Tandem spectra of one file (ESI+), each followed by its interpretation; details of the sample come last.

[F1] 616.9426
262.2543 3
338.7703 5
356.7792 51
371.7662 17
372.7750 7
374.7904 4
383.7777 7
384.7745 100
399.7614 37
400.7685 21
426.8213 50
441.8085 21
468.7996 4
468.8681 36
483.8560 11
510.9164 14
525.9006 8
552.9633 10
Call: Likely inorganic or metal-containing ion. Estimated probability 0.80. Retention 33.1 min.

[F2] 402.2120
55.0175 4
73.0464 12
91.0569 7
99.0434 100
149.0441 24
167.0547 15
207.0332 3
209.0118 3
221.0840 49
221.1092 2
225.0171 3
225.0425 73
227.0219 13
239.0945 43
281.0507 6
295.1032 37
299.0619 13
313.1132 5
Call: Likely siloxane background ion. Estimated probability 0.95. Retention 33.1 min.

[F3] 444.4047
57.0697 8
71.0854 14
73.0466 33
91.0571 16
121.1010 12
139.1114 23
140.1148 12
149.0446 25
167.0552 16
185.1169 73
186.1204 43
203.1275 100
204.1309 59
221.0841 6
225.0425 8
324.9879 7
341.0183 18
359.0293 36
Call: C26H54NO4+; most likely C26H50O4 as [M+NH4]+. No structure assigned. Much of the strong signal is not assigned to this ion. Retention 32.9 min.

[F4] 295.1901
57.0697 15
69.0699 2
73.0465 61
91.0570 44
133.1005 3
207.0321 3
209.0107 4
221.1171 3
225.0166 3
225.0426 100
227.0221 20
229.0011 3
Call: Likely siloxane background ion. Estimated probability 0.95. Retention 33.1 min.

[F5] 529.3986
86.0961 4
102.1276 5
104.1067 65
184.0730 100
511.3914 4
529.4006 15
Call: Tentative formulas, best first: C32H53N2O4+, score 0.43. Small ions: 104.1067 C5H14NO+, 102.1276 C6H16N+. Retention 32.8 min.

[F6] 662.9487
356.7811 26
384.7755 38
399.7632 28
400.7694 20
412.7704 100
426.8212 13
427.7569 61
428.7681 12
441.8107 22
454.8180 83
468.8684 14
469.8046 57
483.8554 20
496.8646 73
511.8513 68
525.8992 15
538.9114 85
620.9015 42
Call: Likely inorganic or metal-containing ion. Estimated probability 0.80. Retention 33.1 min.

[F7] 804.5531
86.0963 24 C5H12N+
105.9450 4
146.9816 46 C2H5NaO4P+
184.0731 90
185.0763 14
186.0770 6
271.2162 4
313.2740 8 C19H37O3+
551.3301 6
599.5085 10
621.4866 100 C41H65O4+
645.5997 11
660.2371 4
745.4809 24
804.5507 16 C44H80NNaO8P+ precursor
Call: Tentative composition C44H80NNaO8P+. Estimated probability 0.62. Retention 33.1 min.

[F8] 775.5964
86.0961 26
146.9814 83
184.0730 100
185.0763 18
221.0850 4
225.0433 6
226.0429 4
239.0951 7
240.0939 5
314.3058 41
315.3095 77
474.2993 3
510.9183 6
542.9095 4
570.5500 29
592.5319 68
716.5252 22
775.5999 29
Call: A weak lead: PC 34:2, C42H80NO8P, [M+NH4]+. Retention 33.1 min.

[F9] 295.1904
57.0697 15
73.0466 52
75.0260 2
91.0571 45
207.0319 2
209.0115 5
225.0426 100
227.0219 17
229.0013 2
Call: Likely siloxane background ion. Estimated probability 0.95. Retention 32.9 min.

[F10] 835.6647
86.0961 9 C5H12N+
124.9995 3
146.9815 7 C2H5NaO4P+
184.0732 100
185.0764 14
652.6050 30
776.5988 12
835.6590 5 C47H93N2NaO6P+ precursor
Call: Tentative composition C47H93N2NaO6P+. A better scan would help confirm this. Estimated probability 0.86. Retention 32.9 min.

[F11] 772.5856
86.0963 3
149.0446 7 C5H9O5+
167.0551 5
184.0730 100 C5H15NO4P+
221.0843 15
225.0427 15
227.0222 3
239.0949 18
281.0511 3
295.1034 10
299.0619 10
369.1232 6
Call: Tentative composition C43H83NO8P+. Estimated probability 0.61. Retention 32.8 min.

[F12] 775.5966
86.0962 11 C5H12N+
146.9815 25
149.0446 5 C5H9O5+
167.0551 6
184.0732 100 C5H15NO4P+
185.0766 16
221.0847 6
222.0857 6
225.0433 6
226.0440 5
239.0950 9
299.0615 6
314.3062 17
315.3092 30
570.5486 10
592.5320 22
716.5267 8
775.6058 7
Call: A weak lead: PC 34:2, C42H80NO8P, [M+NH4]+. Estimated probability 0.59. Retention 32.7 min.

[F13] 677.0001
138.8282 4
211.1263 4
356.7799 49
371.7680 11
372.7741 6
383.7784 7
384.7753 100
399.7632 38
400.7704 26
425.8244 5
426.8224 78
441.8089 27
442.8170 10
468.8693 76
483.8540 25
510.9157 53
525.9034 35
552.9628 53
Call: Likely inorganic or metal-containing ion. Estimated probability 0.80. Retention 33.1 min.

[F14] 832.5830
83.0967 2
86.0961 23 C5H12N+
139.1861 2
146.9815 33 C2H5NaO4P+
184.0731 100
237.0803 3
283.8610 3
299.0631 5
355.0718 7
359.0273 4
364.2028 3
489.2343 3
523.4036 4
627.5407 7
649.5197 74 C43H69O4+
766.3085 3
773.5133 16
Call: Tentative composition C46H84NNaO8P+. Estimated probability 0.61. Retention 33.2 min.

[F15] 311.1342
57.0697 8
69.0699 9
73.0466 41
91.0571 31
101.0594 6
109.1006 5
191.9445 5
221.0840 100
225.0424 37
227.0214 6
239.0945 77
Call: Likely siloxane background ion. Estimated probability 0.95. Retention 32.8 min.

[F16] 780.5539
86.0961 7 C5H12N+
146.9814 18 C2H5NaO4P+
184.0730 100
264.2688 5 C18H34N+
575.5073 4
597.4880 13 C39H65O4+
656.6255 11
721.4799 5
Call: Tentative composition C42H80NNaO8P+. Estimated probability 0.62. Retention 32.8 min.

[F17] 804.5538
86.0963 18 C5H12N+
86.1016 4
131.0850 2
146.9816 34 C2H5NaO4P+
166.9122 2
184.0731 100
185.0763 16
186.0775 8
214.8996 2
313.2733 5 C19H37O3+
322.8832 2
489.2324 3
495.2631 3
599.5008 9
621.4850 76
680.6321 5
745.4779 14 C41H71NaO8P+ (loss of C3H9N)
804.5536 10 C44H80NNaO8P+ precursor
Call: Tentative composition C44H80NNaO8P+. Estimated probability 0.62. Retention 32.9 min.

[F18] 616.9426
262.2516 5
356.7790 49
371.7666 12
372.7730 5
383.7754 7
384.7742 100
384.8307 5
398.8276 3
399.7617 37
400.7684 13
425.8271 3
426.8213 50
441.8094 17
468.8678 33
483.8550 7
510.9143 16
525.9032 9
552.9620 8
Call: Likely inorganic or metal-containing ion. Estimated probability 0.80. Retention 32.9 min.

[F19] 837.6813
86.0961 11 C5H12N+
124.9994 3
146.9812 4 C2H5NaO4P+
165.9420 2
184.0730 100
185.0763 12
186.0789 3
513.4521 2
654.6160 4
655.6222 12
656.1627 2
656.6254 37
656.7479 3
780.6193 18 C44H88NNaO6P+ (loss of C3H7N)
Call: Tentative composition C47H95N2NaO6P+. Estimated probability 0.64. Retention 33.0 min.

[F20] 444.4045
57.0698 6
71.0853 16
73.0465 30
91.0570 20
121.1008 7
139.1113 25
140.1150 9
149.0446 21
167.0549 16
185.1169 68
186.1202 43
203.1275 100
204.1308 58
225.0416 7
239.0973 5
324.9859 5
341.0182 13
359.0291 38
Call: C26H54NO4+; most likely C26H50O4 as [M+NH4]+. No structure assigned. Much of the strong signal is not assigned to this ion. Retention 32.7 min.

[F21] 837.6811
86.0963 18 C5H12N+
146.9816 13 C2H5NaO4P+
184.0731 41
185.0766 5
614.6252 3
654.6151 100
778.6074 45 C44H86NNaO6P+ (loss of C3H9N)
837.6779 13 C47H95N2NaO6P+ precursor
Call: Likely the lipid SM 42:1;O2 (C47H95N2O6P, [M+Na]+). Estimated probability 0.81. Retention 33.0 min.

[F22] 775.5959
86.0964 20 C5H12N+
90.0280 5
146.9815 55
184.0730 100 C5H15NO4P+
185.0760 9
221.0839 6
240.0945 5
259.1278 4 C11H19N2O5+
315.3083 14
316.3122 12
371.1192 5
385.2709 4
560.2858 4
571.5530 17 C38H71N2O+
592.5306 10
593.5331 40
652.6007 17
717.5230 15
Call: C42H84N2O8P+; most likely C42H80NO8P as [M+NH4]+. No structure assigned. Estimated probability 0.74. Retention 32.9 min.

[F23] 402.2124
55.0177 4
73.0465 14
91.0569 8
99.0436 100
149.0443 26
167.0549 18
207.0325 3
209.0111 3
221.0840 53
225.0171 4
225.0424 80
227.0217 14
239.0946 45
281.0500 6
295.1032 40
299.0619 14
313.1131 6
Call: Likely siloxane background ion. Estimated probability 0.95. Retention 32.9 min.

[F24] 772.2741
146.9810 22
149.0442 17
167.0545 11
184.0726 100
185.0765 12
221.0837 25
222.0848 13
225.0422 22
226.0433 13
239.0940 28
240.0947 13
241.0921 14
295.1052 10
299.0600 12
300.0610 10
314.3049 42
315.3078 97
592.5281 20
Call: Small ions: 149.0442 C5H9O5+. Retention 32.8 min.

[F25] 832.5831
73.0466 3
86.0961 20 C5H12N+
146.9815 34 C2H5NaO4P+
171.0097 2
184.0731 100
200.7626 2
225.0426 3
299.0649 6 C11H17NaO6P+
341.3051 3
353.8557 2
355.0709 13
359.0272 3
627.5356 5
649.5203 68
649.6344 4
773.5123 14
832.5897 9 C46H84NNaO8P+ precursor
Call: Ion formula C46H84NNaO8P+; adduct and structure open. A better scan would help confirm this. Estimated probability 0.95. Retention 33.0 min.

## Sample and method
Organism or sample type: Homo sapiens
Mass spectrometer: Orbitrap Eclipse
Material: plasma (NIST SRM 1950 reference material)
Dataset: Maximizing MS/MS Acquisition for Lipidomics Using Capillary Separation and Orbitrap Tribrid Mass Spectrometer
Tags: lipidomics, nanoLC, tribrid instrument
